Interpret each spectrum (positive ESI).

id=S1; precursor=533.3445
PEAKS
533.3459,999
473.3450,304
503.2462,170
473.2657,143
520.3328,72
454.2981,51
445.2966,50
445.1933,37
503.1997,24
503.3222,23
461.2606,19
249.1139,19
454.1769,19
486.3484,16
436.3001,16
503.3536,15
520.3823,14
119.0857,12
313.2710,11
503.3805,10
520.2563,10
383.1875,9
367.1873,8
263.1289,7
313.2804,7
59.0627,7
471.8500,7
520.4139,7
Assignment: Best ion formula, uncertain: C26H54KO8+. This ion alone may not settle the call. RT = 1.6 min

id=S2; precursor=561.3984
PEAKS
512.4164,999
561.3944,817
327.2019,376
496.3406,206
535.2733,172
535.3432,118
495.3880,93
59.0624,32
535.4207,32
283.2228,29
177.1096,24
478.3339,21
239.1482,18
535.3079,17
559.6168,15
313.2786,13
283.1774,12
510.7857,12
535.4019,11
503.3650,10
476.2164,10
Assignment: Best ion formula, uncertain: C28H58NaO9+. A better scan would help confirm this. RT = 1.6 min

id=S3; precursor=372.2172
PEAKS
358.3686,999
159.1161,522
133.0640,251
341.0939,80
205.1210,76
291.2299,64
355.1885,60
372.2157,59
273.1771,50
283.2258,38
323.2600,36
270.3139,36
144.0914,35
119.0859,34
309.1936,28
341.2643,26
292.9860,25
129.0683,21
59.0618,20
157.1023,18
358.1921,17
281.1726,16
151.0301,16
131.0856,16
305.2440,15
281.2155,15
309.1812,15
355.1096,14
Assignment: C22H30NO4+; most likely C22H26O4 as [M+NH4]+. No structure assigned. Some main peaks are unassigned, so the spectrum may be mixed. RT = 1.5 min

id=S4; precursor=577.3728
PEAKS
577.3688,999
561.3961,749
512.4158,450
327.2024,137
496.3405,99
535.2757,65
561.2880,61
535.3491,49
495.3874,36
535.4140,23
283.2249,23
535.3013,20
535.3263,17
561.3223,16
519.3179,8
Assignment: Best ion formula, uncertain: C28H58KO9+. This ion alone may not settle the call. Some main peaks are unassigned, so the spectrum may be mixed. RT = 1.6 min

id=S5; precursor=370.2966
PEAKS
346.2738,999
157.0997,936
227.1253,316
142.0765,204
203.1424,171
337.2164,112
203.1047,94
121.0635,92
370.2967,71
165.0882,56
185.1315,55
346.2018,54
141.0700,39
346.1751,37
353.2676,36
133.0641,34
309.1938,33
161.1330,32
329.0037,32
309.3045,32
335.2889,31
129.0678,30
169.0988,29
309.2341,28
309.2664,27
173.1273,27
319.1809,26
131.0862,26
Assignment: Ion formula C21H40NO4+; adduct and structure open. A better scan would help confirm this. Some main peaks are unassigned, so the spectrum may be mixed. RT = 1.6 min

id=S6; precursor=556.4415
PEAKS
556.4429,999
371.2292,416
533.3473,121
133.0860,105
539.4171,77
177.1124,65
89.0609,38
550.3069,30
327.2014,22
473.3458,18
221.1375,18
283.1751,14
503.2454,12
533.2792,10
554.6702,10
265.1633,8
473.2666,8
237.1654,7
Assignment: Tentatively Octaethylene glycol monododecyl ether, CCCCCCCCCCCCOCCOCCOCCOCCOCCOCCOCCOCCO or a related isomer (C28H58O9, [M+NH4]+). (p = 0.70). RT = 1.6 min.
Structure candidates for C28H58O9 [M+NH4]+, most likely first: Octaethylene glycol monododecyl ether, CCCCCCCCCCCCOCCOCCOCCOCCOCCOCCOCCOCCO 0.70; other 0.30
Fragment ions: 556.4429 C28H62NO9+ precursor; 539.4171 C28H59O9+ loss of NH3; 371.2292 C16H35O9+; 327.2014 C14H31O8+; 221.1375 C10H21O5+; 177.1124 C8H17O4+; 133.0860 C6H13O3+

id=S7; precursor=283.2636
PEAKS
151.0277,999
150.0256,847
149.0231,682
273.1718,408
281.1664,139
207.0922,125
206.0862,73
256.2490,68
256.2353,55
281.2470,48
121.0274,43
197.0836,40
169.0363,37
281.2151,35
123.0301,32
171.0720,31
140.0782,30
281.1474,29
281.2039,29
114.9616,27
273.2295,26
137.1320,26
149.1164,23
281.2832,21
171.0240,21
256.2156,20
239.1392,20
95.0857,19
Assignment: Best ion formula, uncertain: C18H35O2+. A better scan would help confirm this. Some main peaks are unassigned, so the spectrum may be mixed. RT = 1.5 min

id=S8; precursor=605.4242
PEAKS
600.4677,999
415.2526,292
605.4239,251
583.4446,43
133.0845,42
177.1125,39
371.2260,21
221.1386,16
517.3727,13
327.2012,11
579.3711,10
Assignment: Ion formula C30H62NaO10+; adduct and structure open. This ion alone may not settle the call. Some main peaks are unassigned, so the spectrum may be mixed. RT = 1.6 min

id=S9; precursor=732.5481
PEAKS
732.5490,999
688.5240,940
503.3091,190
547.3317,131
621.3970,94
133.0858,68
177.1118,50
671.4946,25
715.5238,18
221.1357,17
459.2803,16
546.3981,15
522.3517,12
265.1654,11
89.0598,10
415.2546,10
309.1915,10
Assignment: Best ion formula, uncertain: C36H78NO13+. A better scan would help confirm this. RT = 1.5 min

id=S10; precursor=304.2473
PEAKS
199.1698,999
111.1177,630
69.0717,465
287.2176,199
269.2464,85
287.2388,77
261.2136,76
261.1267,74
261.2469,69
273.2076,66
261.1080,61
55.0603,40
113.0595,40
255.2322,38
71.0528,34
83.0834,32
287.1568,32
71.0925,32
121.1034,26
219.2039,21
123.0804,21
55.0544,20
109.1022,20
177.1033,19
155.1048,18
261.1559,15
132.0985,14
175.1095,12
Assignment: [M+NH4]+ of C16H30O4, probably 2,2,4-Trimethyl-1,3-pentadienol diisobutyrate, CC(C)C(=O)OCC(C)(C)C(OC(=O)C(C)C)C(C)C. A better scan would help confirm this. (p = 0.74). RT = 1.6 min.
Structure candidates for C16H30O4 [M+NH4]+, most likely first: 2,2,4-Trimethyl-1,3-pentadienol diisobutyrate, CC(C)C(=O)OCC(C)(C)C(OC(=O)C(C)C)C(C)C 0.74; other 0.26
Fragment ions: 199.1698 C12H23O2+; 111.1177 C8H15+

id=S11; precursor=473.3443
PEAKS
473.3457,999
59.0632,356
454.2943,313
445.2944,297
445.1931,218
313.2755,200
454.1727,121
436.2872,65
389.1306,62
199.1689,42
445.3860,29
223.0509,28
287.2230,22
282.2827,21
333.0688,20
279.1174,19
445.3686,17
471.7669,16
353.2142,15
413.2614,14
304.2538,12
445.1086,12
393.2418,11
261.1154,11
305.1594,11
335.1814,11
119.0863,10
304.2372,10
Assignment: Ion formula C24H50NaO7+; adduct and structure open. This ion alone may not settle the call. RT = 1.6 min

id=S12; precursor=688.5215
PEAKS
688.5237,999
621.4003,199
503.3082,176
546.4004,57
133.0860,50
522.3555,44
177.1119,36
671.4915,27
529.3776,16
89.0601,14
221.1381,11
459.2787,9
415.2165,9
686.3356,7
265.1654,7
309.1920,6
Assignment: Best ion formula, uncertain: C34H74NO12+. RT = 1.5 min

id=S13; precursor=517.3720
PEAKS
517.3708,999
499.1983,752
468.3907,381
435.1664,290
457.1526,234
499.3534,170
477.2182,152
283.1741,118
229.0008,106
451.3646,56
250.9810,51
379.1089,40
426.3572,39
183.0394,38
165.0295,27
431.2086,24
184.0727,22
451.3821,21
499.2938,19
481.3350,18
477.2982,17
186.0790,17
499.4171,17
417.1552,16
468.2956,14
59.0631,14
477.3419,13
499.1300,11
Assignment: Ion formula C26H54NaO8+; adduct and structure open. This ion alone may not settle the call. Some main peaks are unassigned, so the spectrum may be mixed. RT = 1.6 min

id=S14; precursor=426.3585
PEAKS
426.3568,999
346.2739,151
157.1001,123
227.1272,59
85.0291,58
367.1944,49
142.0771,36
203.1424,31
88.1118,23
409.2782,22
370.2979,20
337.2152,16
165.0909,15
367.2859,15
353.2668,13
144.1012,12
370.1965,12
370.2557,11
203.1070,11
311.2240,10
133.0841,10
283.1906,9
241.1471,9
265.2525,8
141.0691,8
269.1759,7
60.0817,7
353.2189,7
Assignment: Best ion formula, uncertain: C25H48NO4+. Likely class: Fatty Acyls. (p = 0.80). RT = 1.6 min.
Fragment ions: 426.3568 C25H48NO4+ precursor; 367.2859 C22H39O4+ loss of C3H9N; 353.2668 C21H37O4+ loss of C4H11N; 346.2739 C22H36NO2+ loss of C3H12O2; 283.1906 C16H27O4+; 269.1759 C15H25O4+; 265.2525 C18H33O+; 227.1272 C12H19O4+; 203.1424 C14H19O+; 203.1070 C13H15O2+; 165.0909 C10H13O2+; 157.1001 C12H13+; 144.1012 C7H14NO2+; 142.0771 C11H10+•; 141.0691 C11H9+; 88.1118 C5H14N+; 85.0291 C4H5O2+

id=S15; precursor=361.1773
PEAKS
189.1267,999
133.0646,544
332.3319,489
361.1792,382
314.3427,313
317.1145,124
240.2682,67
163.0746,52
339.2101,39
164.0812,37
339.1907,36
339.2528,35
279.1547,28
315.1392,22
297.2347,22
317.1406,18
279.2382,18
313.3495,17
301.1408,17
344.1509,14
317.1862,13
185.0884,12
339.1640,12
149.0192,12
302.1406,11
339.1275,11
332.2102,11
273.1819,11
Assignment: Best ion formula, uncertain: C22H26NaO3+. This ion alone may not settle the call. (p = 0.81). RT = 1.5 min.
Fragment ions: 361.1792 C22H26NaO3+ precursor; 317.1145 C19H18NaO3+ loss of C3H8; 189.1267 C13H17O+; 163.0746 C10H11O2+; 133.0646 C9H9O+

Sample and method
Organism: Mus musculus
Material: retinal tissue
Genotype: ABCA1/ABCG1 double knockout, RPE specific (Tyrosinase Cre)
Time: 1 year old
Sex: female
Method: QTOF positive mode
Project: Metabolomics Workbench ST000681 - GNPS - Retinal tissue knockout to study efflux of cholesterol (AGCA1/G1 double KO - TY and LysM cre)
